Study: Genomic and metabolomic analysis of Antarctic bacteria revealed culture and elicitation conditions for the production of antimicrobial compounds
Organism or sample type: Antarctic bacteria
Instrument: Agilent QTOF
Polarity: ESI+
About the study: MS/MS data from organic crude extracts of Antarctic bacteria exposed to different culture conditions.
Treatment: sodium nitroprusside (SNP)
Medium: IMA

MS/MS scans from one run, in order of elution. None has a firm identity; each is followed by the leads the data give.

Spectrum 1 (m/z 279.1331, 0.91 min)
+++ (over 50%): m/z 131.037, 132.045 [C8H6NO+ loss of C6H13NO3]
++ (10 to 50%): m/z 77.025, 91.038 [C3H7O3+ loss of C11H12N2O], 104.034 [C3H6NO3+ loss of C11H13NO], 145.049 [C6H9O4+ loss of C8H10N2], 147.066 [C6H11O4+ loss of C8H8N2], 148.067
+ (up to 10%): m/z 51.013, 55.007, 65.026, 79.040 [C2H7O3+], 93.054 [C3H9O3+ loss of C11H10N2O], 105.039, 118.045, 119.050, 146.058 [C9H8NO+ loss of C5H11NO3], 169.048 [C8H9O4+ loss of C6H10N2]
Interpretation: Likely alpha-ribazole, Cc1cc2ncn(C3OC(CO)C(O)C3O)c2cc1C (C14H18N2O4, [M+H]+). A better scan would help confirm this. Confidence 0.72.
Candidates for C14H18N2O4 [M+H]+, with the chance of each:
  alpha-ribazole, Cc1cc2ncn(C3OC(CO)C(O)C3O)c2cc1C 72%
  2-(5,6-dimethylbenzimidazol-1-yl)oxane-3,4,5-triol, Cc1cc2ncn(C3OCC(O)C(O)C3O)c2cc1C 4%
  other 24%

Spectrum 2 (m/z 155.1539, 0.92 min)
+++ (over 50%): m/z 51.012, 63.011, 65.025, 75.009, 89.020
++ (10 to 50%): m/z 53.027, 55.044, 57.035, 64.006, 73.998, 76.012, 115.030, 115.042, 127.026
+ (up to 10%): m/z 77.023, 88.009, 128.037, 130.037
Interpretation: Ion formula probably C9H19N2+. A better scan would help confirm this. Much of the strong signal is not assigned to this ion.

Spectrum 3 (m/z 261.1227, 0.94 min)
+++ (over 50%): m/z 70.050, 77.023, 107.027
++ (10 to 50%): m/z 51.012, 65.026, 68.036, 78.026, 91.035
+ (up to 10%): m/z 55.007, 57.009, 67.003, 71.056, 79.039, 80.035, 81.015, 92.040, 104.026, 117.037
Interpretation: Ion formula C14H17N2O3+; adduct and structure open. A better scan would help confirm this.
